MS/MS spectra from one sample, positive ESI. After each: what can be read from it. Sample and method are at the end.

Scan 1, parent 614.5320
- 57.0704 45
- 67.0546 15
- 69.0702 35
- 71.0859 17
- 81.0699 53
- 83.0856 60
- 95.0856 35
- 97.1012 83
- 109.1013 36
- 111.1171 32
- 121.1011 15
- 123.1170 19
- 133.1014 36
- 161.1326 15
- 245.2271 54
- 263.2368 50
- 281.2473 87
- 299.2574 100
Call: Tentative composition C36H72NO6+. It comes off at 10.1 min.
Peaks:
- 57.0704 C4H9+
- 67.0546 C5H7+
- 69.0702 C5H9+
- 71.0859 C5H11+
- 81.0699 C6H9+
- 83.0856 C6H11+
- 95.0856 C7H11+
- 97.1012 C7H13+
- 109.1013 C8H13+
- 111.1171 C8H15+
- 121.1011 C9H13+
- 123.1170 C9H15+
- 133.1014 C10H13+
- 161.1326 C12H17+
- 245.2271 C18H29+
- 263.2368 C18H31O+
- 281.2473 C18H33O2+
- 299.2574 C18H35O3+

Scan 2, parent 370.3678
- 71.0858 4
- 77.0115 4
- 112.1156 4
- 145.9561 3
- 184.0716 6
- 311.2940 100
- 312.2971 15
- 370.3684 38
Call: Composition C23H48NO2+; not identified further. This scan alone may not settle the call. It comes off at 10.1 min.
Peaks:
- 311.2940 C20H39O2+ (C3H9N lost)
- 370.3684 C23H48NO2+ (precursor)

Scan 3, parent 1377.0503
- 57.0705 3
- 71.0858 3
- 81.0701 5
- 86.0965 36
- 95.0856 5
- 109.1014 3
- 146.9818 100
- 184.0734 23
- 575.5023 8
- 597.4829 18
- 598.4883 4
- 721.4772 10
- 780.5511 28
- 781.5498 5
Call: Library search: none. Formula: undetermined. Small ions: 95.0856 C7H11+, 86.0965 C5H12N+, 81.0701 C6H9+. It comes off at 10.2 min.

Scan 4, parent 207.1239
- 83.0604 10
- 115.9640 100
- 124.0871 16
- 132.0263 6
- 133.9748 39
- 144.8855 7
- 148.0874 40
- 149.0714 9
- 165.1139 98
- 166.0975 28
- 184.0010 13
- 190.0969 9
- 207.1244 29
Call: Composition C10H15N4O+; not identified further. It comes off at 10.5 min.
Peaks:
- 83.0604 C4H7N2+
- 124.0871 C6H10N3+ (C4H5NO lost)
- 148.0874 C8H10N3+ (C2H5NO lost)
- 149.0714 C8H9N2O+ (C2H6N2 lost)
- 165.1139 C8H13N4+ (C2H2O lost)
- 166.0975 C8H12N3O+ (C2H3N lost)
- 190.0969 C10H12N3O+ (NH3 lost)
- 207.1244 C10H15N4O+ (precursor)

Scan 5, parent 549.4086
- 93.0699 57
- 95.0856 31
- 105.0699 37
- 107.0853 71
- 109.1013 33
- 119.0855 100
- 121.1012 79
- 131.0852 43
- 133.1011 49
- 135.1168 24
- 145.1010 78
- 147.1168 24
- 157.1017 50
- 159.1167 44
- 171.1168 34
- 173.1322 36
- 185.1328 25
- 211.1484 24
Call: Tentative composition C40H53O+. It comes off at 10.8 min.
Peaks:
- 93.0699 C7H9+
- 95.0856 C7H11+
- 105.0699 C8H9+
- 107.0853 C8H11+
- 109.1013 C8H13+
- 119.0855 C9H11+
- 121.1012 C9H13+
- 131.0852 C10H11+
- 133.1011 C10H13+
- 135.1168 C10H15+
- 145.1010 C11H13+
- 147.1168 C11H15+
- 157.1017 C12H13+
- 159.1167 C12H15+
- 171.1168 C13H15+
- 173.1322 C13H17+
- 185.1328 C14H17+
- 211.1484 C16H19+

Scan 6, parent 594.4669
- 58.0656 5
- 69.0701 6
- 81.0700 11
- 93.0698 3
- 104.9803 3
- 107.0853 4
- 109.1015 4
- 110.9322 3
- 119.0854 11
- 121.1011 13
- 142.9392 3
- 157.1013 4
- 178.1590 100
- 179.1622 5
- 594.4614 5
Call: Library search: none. Candidate ion formulas, none certain: C42H60NO+ (score 0.62, explains 82%). Assuming C42H60NO+: peaks explained: 178.1590 C12H20N+, 121.1011 C9H13+, 119.0854 C9H11+, 107.0853 C8H11+, 81.0700 C6H9+, 69.0701 C5H9+, 58.0656 C3H8N+. It comes off at 11.6 min.

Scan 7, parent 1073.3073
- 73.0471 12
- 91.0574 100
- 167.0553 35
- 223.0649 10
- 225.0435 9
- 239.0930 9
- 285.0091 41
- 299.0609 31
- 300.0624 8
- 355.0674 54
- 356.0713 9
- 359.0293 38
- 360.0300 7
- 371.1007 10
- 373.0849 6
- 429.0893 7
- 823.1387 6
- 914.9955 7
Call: Likely siloxane background ion. It comes off at 12.5 min.

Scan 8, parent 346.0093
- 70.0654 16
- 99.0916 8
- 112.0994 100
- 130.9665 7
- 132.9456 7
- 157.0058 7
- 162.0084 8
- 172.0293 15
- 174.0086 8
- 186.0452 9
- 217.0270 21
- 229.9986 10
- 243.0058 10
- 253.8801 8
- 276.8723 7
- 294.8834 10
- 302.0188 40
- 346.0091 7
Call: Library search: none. Formula: undetermined. Neutral losses: CO2 to 302.0188. Small ions: 99.0916 C5H11N2+, 70.0654 C4H8N+. It comes off at 12.9 min.

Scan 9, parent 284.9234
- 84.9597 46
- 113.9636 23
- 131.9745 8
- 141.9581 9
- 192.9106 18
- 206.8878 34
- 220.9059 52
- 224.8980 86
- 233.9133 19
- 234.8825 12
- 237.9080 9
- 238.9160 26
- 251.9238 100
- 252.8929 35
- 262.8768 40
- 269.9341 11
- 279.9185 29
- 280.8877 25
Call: Likely inorganic or metal-containing ion. It comes off at 13.0 min.

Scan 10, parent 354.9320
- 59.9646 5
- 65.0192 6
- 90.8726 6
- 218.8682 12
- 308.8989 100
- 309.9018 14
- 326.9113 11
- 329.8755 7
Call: Likely inorganic or metal-containing ion. It comes off at 14.4 min.

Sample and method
Organism: Homo sapiens
Mass spectrometer: Q Exactive
Run details: material: serum (NIST SRM 1950); dose: dilution factor 1; extract: 80% ethanol; method: Kinetex 1.7 um C18
Study: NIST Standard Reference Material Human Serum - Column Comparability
